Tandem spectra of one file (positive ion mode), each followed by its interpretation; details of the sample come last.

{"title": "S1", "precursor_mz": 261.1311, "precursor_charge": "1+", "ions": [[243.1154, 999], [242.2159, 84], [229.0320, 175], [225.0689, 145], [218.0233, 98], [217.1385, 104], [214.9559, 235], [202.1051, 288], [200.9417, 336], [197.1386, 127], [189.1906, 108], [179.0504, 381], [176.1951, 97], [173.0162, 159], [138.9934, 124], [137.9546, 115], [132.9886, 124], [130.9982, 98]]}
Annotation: Best ion formula, uncertain: C10H22NaO6+. Another ion of the same compound would help confirm this. Much of the strong signal is not assigned to this ion. RT = 156 s

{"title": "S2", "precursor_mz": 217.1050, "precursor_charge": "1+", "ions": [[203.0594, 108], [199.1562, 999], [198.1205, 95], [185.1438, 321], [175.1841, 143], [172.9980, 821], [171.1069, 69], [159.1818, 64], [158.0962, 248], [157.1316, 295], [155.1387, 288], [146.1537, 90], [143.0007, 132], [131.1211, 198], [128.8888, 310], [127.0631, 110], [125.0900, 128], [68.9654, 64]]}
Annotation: Not annotated. RT = 159 s

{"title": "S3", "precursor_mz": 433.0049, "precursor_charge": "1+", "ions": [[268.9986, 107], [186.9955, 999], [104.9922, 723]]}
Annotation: Reads as salt cluster ion (C10H15O10Na6+). RT = 161 s

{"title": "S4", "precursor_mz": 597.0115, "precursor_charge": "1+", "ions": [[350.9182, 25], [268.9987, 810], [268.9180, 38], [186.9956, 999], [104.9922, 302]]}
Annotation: Reads as salt cluster ion (C14H21O14Na8+). RT = 161 s

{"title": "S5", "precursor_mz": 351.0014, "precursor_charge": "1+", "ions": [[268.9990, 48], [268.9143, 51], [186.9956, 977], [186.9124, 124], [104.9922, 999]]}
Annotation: Reads as salt cluster ion (C8H12O8Na5+). RT = 162 s

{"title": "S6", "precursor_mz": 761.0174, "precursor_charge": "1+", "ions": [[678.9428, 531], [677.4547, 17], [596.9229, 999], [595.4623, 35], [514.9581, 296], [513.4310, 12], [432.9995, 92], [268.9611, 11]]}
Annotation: Reads as salt cluster ion (C18H27O18Na10+). This scan alone may not settle the call. RT = 163 s

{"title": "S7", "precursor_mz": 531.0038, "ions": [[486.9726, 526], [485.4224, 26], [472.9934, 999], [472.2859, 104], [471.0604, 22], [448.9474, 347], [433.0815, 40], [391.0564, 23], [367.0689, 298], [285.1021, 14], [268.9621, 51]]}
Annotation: Reads as inorganic or metal-containing ion. This scan alone may not settle the call. RT = 164 s

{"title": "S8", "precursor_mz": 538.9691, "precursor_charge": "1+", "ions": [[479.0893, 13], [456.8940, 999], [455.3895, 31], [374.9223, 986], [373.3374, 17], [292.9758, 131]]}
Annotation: Reads as inorganic or metal-containing ion. This scan alone may not settle the call. RT = 167 s

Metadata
Mass spectrometer: LTQ Velos ETD
Study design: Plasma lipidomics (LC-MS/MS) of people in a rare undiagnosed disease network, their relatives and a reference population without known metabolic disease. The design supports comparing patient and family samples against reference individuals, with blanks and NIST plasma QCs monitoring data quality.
Method: LC-MS/MS lipidomics positive mode
Run type: pooled QC
Data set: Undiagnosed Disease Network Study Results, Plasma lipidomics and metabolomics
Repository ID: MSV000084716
